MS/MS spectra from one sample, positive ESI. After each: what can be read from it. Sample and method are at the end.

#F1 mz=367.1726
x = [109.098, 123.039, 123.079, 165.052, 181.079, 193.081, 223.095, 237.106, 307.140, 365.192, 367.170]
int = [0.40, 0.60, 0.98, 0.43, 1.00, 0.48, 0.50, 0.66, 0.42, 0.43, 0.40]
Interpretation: Ion formula probably C19H27O7+. Some main peaks are unassigned, so the spectrum may be mixed. RT 657 s.

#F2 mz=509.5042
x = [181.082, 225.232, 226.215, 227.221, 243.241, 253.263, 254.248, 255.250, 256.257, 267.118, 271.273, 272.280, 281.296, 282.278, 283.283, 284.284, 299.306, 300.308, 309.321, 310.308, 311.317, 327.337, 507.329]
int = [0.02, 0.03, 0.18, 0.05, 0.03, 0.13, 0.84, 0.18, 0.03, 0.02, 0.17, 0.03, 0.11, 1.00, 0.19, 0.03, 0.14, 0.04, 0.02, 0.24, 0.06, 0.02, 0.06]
assignment = ["", "", "C14H28NO+", "", "", "C16H33N2+", "C16H32NO+", "", "", "", "C16H35N2O+", "", "C18H37N2+", "C18H36NO+", "", "", "C18H39N2O+", "", "", "C20H40NO+ (C12H25NO lost)", "", "", ""]
Interpretation: Tentatively N-[2-(tetradecanoylamino)ethyl]hexadecanamide, CCCCCCCCCCCCCCCC(=O)NCCNC(=O)CCCCCCCCCCCCC or a related isomer (C32H64N2O2, [M+H]+). Class: Fatty Acyls. (p = 0.50). RT 672 s.
Candidates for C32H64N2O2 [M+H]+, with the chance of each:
N-[2-(tetradecanoylamino)ethyl]hexadecanamide, CCCCCCCCCCCCCCCC(=O)NCCNC(=O)CCCCCCCCCCCCC: 0.50
none of these: 0.50

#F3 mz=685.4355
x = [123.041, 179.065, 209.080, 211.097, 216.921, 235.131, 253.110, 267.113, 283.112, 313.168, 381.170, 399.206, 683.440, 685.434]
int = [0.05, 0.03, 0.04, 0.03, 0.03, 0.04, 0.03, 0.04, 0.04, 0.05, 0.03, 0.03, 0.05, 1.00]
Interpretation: Ion formula probably C42H63NaO4P+. Another ion of the same compound would help confirm this. RT 707 s.

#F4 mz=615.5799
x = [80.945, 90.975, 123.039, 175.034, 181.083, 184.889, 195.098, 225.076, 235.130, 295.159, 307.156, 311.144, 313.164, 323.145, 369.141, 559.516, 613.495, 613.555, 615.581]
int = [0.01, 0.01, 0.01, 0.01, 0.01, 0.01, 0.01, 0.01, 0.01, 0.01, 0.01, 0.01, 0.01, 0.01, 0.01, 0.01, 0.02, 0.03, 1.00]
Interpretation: Ion formula probably C38H76N2NaO2+. Another ion of the same compound would help confirm this. RT 715 s.

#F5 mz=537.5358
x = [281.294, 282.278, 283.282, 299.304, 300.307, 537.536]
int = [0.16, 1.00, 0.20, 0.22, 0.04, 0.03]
assignment = ["C18H37N2+", "C18H36NO+", "", "C18H39N2O+", "", "C34H69N2O2+ precursor"]
Interpretation: Tentatively N-[2-(hexadecanoylamino)ethyl]hexadecanamide, CCCCCCCCCCCCCCCC(=O)NCCNC(=O)CCCCCCCCCCCCCCC or a related isomer (C34H68N2O2, [M+H]+). (p = 0.68). RT 718 s.
Candidates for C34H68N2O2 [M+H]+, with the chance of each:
N-[2-(hexadecanoylamino)ethyl]hexadecanamide, CCCCCCCCCCCCCCCC(=O)NCCNC(=O)CCCCCCCCCCCCCCC: 0.68
none of these: 0.32

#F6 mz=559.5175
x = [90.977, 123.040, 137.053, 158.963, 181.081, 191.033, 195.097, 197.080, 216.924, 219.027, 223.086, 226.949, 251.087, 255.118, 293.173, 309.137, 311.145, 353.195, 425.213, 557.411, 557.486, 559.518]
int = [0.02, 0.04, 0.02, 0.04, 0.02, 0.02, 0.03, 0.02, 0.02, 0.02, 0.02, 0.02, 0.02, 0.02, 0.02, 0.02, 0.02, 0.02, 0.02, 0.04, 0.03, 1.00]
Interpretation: Reads as inorganic or metal-containing ion. This scan alone may not settle the call. (p = 0.77). RT 748 s.

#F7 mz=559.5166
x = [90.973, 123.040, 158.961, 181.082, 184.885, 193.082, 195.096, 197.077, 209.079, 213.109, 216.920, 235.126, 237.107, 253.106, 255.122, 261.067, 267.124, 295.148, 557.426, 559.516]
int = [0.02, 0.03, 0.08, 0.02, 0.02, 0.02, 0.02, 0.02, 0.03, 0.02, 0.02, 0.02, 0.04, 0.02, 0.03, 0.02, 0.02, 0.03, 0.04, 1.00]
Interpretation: Reads as inorganic or metal-containing ion. This scan alone may not settle the call. (p = 0.75). RT 751 s.

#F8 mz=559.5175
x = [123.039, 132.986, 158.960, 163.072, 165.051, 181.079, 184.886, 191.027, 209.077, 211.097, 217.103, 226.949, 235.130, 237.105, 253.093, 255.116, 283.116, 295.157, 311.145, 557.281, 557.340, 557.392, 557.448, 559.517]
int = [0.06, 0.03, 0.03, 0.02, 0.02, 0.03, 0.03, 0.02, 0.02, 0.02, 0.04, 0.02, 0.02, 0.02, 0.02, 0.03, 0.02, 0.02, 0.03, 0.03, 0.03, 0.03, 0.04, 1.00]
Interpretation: Reads as inorganic or metal-containing ion. This scan alone may not settle the call. (p = 0.73). RT 753 s.

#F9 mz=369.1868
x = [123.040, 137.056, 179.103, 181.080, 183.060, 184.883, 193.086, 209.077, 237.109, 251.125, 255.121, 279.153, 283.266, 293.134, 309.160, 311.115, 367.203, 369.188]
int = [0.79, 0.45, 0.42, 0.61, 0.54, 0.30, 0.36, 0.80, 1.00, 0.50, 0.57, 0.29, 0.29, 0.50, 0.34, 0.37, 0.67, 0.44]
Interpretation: Ion formula probably C19H29O7+. The call may need more than this one scan. RT 769 s.

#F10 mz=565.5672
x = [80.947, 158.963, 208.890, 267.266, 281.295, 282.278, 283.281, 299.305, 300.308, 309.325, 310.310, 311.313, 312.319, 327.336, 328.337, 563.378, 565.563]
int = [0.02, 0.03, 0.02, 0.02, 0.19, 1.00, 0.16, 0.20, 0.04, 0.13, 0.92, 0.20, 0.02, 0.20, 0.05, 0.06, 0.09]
assignment = ["", "", "", "", "C18H37N2+", "C18H36NO+", "", "C18H39N2O+", "", "C20H41N2+", "C20H40NO+", "", "", "C20H43N2O+", "", "", "C36H73N2O2+ precursor"]
Interpretation: Tentatively N-[2-(hexadecanoylamino)ethyl]octadecanamide, CCCCCCCCCCCCCCCCCC(=O)NCCNC(=O)CCCCCCCCCCCCCCC or a related isomer (C36H72N2O2, [M+H]+). (p = 0.52). RT 787 s.
Candidates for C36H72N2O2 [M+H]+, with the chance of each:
N-[2-(hexadecanoylamino)ethyl]octadecanamide, CCCCCCCCCCCCCCCCCC(=O)NCCNC(=O)CCCCCCCCCCCCCCC: 0.43
none of these: 0.57

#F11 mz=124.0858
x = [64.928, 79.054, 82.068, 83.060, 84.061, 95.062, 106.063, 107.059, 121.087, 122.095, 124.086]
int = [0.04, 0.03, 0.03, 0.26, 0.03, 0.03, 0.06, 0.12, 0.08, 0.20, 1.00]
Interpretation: The ion is C6H10N3+. RT 789 s.

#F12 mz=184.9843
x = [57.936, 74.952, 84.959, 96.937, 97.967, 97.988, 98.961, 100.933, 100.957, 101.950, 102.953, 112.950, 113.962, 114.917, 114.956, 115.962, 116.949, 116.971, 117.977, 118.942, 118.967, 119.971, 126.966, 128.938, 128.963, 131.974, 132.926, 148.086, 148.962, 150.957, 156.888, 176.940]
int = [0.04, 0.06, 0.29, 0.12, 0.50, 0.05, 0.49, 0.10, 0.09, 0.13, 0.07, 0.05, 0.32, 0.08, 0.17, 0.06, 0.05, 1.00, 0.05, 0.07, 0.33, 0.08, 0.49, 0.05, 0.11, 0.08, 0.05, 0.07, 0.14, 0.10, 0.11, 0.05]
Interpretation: Reads as inorganic or metal-containing ion. (p = 0.80). RT 797 s.

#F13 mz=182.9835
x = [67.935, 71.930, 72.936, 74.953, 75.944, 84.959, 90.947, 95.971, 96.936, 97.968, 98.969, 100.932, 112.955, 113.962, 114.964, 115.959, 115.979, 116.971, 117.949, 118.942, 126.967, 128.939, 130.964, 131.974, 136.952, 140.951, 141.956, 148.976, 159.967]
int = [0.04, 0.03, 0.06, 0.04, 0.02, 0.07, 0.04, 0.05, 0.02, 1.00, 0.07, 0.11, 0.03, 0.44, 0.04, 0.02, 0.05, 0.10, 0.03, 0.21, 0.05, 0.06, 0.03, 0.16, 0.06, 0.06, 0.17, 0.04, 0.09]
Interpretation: Reads as inorganic or metal-containing ion. (p = 0.80). RT 810 s.

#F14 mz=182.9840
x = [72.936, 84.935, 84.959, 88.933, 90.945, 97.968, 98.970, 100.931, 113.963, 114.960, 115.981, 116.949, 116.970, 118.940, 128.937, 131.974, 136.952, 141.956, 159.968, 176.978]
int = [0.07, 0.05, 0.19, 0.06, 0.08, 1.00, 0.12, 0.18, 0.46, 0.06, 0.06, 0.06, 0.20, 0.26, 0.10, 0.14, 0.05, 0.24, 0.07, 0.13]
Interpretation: Reads as inorganic or metal-containing ion. (p = 0.80). RT 824 s.

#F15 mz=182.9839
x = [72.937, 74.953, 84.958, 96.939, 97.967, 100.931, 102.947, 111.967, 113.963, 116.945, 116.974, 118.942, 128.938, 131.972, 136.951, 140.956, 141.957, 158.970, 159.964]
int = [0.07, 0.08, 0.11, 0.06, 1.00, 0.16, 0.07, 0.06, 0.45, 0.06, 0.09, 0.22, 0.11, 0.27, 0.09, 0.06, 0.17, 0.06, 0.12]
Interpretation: Reads as inorganic or metal-containing ion. (p = 0.80). RT 825 s.

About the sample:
Sample origin: Homo sapiens
Acquired on: maXis
Preparation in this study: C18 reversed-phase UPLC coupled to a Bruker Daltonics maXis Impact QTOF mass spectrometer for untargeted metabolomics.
Study design: Untargeted metabolomics of human fecal and plasma samples, a subset of two larger datasets, matched between the two sample types.
This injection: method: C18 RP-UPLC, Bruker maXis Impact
Study: ONR Fecal match - ONR Plasma match
Tags: human feces, human plasma
